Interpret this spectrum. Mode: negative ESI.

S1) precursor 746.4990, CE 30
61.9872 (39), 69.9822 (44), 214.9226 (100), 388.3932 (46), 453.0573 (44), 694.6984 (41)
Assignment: Tentative composition C39H73NO10P-. This ion alone may not settle the call. Eluted at 10.8 min.

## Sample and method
MS platform: Thermo Q Exactive HF-X Orbitrap
Run type: pooled QC
Method: data-dependent MS2, negative mode
This injection: material: Hep3B Cells; chromatography: Reversed phase; Thermo Accucore C30 (150 x 2.1mm,2.6um)
Study: Hep3B PNPLA3 wild type and PNPLA3(I148M) lipidomics
